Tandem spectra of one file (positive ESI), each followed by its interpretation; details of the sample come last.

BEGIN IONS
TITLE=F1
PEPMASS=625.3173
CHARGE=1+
97.1016 7 C7H13+
107.0858 5 C8H11+
109.1015 3 C8H13+
125.0962 12
189.1119 7 C9H17O4+
211.0940 26 C9H16NaO4+
227.1275 15 C12H19O4+
437.2136 27 C21H34NaO8+
438.2167 7
625.3182 100 precursor
END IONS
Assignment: Ion formula probably C30H50NaO12+. It comes off at 295 s.

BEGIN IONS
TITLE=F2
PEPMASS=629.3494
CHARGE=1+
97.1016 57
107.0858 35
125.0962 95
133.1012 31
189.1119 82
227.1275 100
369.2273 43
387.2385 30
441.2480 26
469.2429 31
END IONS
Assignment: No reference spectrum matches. Ranked ion formulas (unconfirmed): C30H54NaO12+ (score 0.34, explains 92%). Small ions: 107.0858 C8H11+, 97.1016 C7H13+. It comes off at 295 s.

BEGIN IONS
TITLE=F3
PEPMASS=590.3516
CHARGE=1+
95.0860 31 C7H11+
97.1016 40 C7H13+
125.0962 64
137.0597 84 C8H9O2+
189.1123 62 C9H17O4+
203.1070 23 C13H15O2+
205.0495 23 C11H9O4+
227.1275 100 C12H19O4+
247.0599 32 C13H11O5+
385.2215 30 C20H33O7+
END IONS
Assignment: Ion formula probably C29H52NO11+. It comes off at 295 s.

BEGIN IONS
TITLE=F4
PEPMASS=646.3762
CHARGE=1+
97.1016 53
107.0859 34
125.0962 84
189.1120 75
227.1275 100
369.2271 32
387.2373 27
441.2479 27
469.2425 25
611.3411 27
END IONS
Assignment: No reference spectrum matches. Ranked ion formulas (unconfirmed): C36H56NO7S+ (score 0.14, explains 96%); C30H57NNaO12+ (score 0.09, explains 96%). Neutral losses: H2O + NH3 to 611.3411. Small ions: 107.0859 C8H11+, 97.1016 C7H13+. It comes off at 296 s.

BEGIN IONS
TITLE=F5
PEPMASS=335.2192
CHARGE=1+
81.0712 6
93.0703 6 C7H9+
95.0860 8 C7H11+
107.0859 6 C8H11+
109.1015 5 C8H13+
119.0859 5 C9H11+
121.1015 5
133.1028 5
294.2423 6
335.2188 100 precursor
END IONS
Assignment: Tentatively the lipid FA 18:2;O2 (C18H32O4, [M+Na]+). It comes off at 296 s.

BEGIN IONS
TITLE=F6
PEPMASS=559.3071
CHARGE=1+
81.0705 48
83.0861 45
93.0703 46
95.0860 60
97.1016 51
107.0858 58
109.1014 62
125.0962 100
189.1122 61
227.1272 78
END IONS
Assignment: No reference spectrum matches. Ranked ion formulas (unconfirmed): C23H47N2O13+ (score 0.20, explains 95%). Small ions: 109.1014 C8H13+, 107.0858 C8H11+, 97.1016 C7H13+, 95.0860 C7H11+, 93.0703 C7H9+, 83.0861 C6H11+, 81.0705 C6H9+. It comes off at 296 s.

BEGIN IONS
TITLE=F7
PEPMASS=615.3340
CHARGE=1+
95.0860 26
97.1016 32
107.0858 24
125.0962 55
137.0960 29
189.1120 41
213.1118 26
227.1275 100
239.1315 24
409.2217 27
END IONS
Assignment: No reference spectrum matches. Formula: undetermined. Small ions: 137.0960 C9H13O+, 107.0858 C8H11+, 97.1016 C7H13+, 95.0860 C7H11+. It comes off at 296 s.

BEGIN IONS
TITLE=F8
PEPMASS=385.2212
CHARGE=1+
83.0869 37
95.0860 100 C7H11+
97.1016 53 C7H13+
107.0859 26 C8H11+
109.1015 34 C8H13+
125.0962 65
171.1191 82
189.1120 50 C9H17O4+
227.1275 29 C12H19O4+
293.2107 34 C18H29O3+
END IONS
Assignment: Ion formula probably C20H33O7+. This scan alone may not settle the call. It comes off at 296 s.

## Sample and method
Listed for the study as a whole: Homo sapiens, environmental samples
MS platform: Orbitrap (Q-Exactive)
Preparation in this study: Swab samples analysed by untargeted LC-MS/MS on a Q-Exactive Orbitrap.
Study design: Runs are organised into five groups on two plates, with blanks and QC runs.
Material: swab
Accession: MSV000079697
